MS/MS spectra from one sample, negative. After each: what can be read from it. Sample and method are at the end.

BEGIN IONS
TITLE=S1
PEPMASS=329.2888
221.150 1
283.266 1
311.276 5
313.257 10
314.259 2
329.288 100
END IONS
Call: Tentative composition C20H41OS-. This scan alone may not settle the call. Estimated probability 0.70. Observed at 10.5 min.
Assigned peaks: 329.288 = C20H41OS- (precursor) | 313.257 = C19H37OS- (loss of CH4)

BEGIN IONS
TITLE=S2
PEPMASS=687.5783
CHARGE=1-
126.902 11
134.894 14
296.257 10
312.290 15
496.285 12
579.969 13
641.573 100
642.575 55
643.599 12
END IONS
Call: Reads as inorganic or metal-containing ion. Estimated probability 0.80. Observed at 10.6 min.

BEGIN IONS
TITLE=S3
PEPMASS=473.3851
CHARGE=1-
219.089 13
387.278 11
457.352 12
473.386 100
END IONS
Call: Tentative composition C27H53O6-. This scan alone may not settle the call. Observed at 10.6 min.

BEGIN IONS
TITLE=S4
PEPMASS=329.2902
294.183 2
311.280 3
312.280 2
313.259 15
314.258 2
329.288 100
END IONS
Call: Tentative composition C19H38NO3-. What was isolated is the M+1 isotope of that ion. Observed at 10.6 min.

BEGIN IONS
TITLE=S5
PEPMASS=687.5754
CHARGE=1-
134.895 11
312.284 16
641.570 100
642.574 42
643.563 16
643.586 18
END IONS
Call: Reads as inorganic or metal-containing ion. Estimated probability 0.80. Observed at 10.6 min.

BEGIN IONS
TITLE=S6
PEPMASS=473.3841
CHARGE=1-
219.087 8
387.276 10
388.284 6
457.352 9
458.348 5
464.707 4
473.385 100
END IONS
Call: Tentative composition C27H53O6-. This scan alone may not settle the call. Estimated probability 0.81. Observed at 10.6 min.
Assigned peaks: 473.385 = C27H53O6- (precursor) | 457.352 = C26H49O6- (loss of CH4) | 387.276 = C21H39O6- (loss of C6H14) | 219.087 = C9H15O6-

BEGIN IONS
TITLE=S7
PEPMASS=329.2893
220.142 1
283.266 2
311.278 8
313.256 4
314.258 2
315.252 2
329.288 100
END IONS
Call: Tentative composition C19H38NO3-. What was isolated is the M+1 isotope of that ion. Observed at 10.6 min.

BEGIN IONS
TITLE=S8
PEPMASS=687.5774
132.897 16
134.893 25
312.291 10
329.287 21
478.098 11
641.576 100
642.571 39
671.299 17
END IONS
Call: Reads as inorganic or metal-containing ion. Estimated probability 0.80. Observed at 10.6 min.

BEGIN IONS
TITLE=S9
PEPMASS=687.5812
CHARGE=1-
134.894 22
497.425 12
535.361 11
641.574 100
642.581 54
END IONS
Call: Reads as inorganic or metal-containing ion. Estimated probability 0.80. Observed at 10.6 min.

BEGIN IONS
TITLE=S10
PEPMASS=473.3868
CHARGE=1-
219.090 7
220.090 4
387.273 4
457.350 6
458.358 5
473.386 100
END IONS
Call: The ion is C27H53O6-. This scan alone may not settle the call. Observed at 10.6 min.

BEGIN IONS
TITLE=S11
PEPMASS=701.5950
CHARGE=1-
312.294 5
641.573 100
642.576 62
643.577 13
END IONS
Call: Tentative composition C41H81O8-. This ion alone may not settle the call. Estimated probability 0.55. Observed at 10.7 min.
Assigned peaks: 641.573 = C39H77O6- (loss of C2H4O2)

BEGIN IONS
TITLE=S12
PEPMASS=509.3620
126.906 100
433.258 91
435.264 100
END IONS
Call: Tentative composition C33H49O4-. This scan alone may not settle the call. Some main peaks are unassigned, so the spectrum may be mixed. Observed at 10.7 min.

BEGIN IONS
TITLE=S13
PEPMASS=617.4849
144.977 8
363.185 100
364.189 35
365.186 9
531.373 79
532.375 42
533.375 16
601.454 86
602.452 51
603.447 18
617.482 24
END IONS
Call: Candidate ion formulas, none certain: C44H61N2- (score 0.16, explains 46%). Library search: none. Observed at 10.7 min.

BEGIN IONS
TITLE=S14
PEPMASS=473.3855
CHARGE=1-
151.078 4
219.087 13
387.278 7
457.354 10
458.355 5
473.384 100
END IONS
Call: The ion is C27H53O6-. This scan alone may not settle the call. Estimated probability 0.92. Observed at 10.7 min.
Assigned peaks: 473.384 = C27H53O6- (precursor) | 457.354 = C26H49O6- (loss of CH4) | 219.087 = C9H15O6-

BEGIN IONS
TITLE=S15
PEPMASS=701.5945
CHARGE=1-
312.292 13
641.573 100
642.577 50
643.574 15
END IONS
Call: Tentative composition C41H81O8-. This ion alone may not settle the call. Estimated probability 0.72. Observed at 10.7 min.
Assigned peaks: 641.573 = C39H77O6- (loss of C2H4O2)

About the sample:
Instrument: Bruker timsTOF
Run type: blank
Data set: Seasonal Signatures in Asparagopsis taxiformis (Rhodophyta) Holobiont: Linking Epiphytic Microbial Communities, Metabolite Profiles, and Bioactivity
